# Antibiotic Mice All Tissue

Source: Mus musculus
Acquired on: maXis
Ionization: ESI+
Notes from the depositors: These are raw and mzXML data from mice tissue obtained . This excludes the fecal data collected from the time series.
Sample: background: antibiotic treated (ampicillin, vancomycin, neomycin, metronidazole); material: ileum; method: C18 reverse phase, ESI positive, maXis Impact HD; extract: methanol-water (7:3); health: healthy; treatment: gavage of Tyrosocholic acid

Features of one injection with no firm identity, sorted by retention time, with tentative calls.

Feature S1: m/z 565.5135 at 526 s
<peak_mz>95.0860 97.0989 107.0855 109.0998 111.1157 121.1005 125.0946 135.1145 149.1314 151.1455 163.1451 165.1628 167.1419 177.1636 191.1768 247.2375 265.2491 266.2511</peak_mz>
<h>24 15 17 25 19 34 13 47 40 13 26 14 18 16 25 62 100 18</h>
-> Composition C36H69O4+; not identified further. Some main peaks are unassigned, so the spectrum may be mixed.

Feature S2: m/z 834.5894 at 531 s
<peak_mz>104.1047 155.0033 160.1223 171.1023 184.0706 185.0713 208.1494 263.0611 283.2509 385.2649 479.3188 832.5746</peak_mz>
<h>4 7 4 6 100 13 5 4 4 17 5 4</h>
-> Best ion formula, uncertain: C48H83NO8P+. The selected precursor is its M+2 isotope peak.

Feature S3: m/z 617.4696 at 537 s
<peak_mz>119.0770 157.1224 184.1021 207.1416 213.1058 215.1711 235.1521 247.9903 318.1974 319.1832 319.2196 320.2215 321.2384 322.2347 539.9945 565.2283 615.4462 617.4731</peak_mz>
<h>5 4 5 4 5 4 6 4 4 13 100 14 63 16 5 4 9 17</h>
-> Best ion formula, uncertain: C36H66NaO6+. This scan alone may not settle the call. Some main peaks are unassigned, so the spectrum may be mixed.

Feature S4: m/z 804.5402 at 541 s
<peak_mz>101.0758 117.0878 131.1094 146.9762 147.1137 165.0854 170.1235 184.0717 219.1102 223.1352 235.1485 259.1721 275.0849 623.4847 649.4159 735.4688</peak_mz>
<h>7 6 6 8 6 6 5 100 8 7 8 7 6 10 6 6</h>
<label>"" "" "" "" "" "" "" "C5H15NO4P+" "" "" "C18H19+" "" "" "C37H67O7+" "" ""</label>
-> Best ion formula, uncertain: C42H79NO11P+.

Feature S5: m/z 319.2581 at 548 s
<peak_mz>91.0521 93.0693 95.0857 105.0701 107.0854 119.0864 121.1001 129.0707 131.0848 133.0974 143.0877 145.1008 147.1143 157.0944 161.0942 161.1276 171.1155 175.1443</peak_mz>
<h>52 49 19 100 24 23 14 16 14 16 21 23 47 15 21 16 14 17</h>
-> Small ions: 119.0864 C9H11+, 107.0854 C8H11+, 105.0701 C8H9+, 95.0857 C7H11+, 93.0693 C7H9+. No formula scored well. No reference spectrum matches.

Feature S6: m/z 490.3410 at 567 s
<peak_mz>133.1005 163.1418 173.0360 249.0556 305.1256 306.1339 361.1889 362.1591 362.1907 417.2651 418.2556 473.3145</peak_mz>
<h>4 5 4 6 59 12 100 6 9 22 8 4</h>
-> Best ion formula, uncertain: C29H49NO3P+. Another ion of the same compound would help confirm this. Some main peaks are unassigned, so the spectrum may be mixed.

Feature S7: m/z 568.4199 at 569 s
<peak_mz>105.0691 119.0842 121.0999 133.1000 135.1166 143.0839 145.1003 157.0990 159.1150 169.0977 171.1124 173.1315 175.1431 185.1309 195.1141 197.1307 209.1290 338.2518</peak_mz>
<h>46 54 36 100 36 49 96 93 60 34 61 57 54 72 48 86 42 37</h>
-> Small ions: 135.1166 C10H15+. No formula scored well. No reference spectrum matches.

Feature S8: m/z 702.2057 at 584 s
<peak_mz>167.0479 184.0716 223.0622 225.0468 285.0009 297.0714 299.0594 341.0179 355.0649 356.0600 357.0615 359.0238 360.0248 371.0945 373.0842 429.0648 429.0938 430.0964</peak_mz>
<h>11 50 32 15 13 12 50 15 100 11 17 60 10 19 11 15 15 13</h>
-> Reads as siloxane background ion. This scan alone may not settle the call.

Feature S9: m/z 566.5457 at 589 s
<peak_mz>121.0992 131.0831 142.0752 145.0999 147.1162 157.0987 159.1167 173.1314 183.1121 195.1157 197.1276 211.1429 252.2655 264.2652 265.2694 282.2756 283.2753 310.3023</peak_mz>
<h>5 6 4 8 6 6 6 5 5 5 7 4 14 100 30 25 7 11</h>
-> Composition C36H72NO3+; not identified further. This scan alone may not settle the call. Some main peaks are unassigned, so the spectrum may be mixed.

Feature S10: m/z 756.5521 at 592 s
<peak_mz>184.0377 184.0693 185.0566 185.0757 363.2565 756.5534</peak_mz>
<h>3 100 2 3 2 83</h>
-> Composition C42H79NO8P+; not identified further. This scan alone may not settle the call.

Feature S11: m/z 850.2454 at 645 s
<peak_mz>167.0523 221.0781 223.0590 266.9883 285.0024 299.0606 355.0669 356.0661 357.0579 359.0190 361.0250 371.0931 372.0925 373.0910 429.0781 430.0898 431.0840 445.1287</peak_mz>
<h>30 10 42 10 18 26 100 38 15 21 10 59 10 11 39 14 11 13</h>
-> Reads as siloxane background ion. This scan alone may not settle the call.

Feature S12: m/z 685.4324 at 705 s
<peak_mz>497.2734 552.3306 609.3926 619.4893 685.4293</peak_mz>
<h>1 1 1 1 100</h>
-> Best ion formula, uncertain: C42H63NaO4P+. Another ion of the same compound would help confirm this.

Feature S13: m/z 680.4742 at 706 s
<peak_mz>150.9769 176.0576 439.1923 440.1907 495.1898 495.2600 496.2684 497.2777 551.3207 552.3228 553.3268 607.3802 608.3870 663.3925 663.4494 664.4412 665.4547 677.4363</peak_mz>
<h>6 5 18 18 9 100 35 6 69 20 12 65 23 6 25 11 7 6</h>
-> Best ion formula, uncertain: C42H67NO4P+. This scan alone may not settle the call.

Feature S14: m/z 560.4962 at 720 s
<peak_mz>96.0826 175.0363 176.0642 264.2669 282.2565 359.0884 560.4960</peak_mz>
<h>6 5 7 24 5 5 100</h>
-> Tentatively the lipid Cer 34:1;O2 (C34H67NO3, [M+Na]+). Another ion of the same compound would help confirm this.

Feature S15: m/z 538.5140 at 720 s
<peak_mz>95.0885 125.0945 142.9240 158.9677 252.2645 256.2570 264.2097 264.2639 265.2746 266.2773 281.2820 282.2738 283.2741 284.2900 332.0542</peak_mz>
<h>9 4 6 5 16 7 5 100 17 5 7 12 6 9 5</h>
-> Best ion formula, uncertain: C34H68NO3+. This scan alone may not settle the call. Some main peaks are unassigned, so the spectrum may be mixed.

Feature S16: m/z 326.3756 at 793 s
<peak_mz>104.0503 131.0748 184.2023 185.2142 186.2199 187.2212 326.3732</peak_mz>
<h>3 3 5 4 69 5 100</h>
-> Small ions: 104.0503 C7H6N+. Ranked ion formulas (unconfirmed): C22H48N+, score 0.48. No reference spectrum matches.
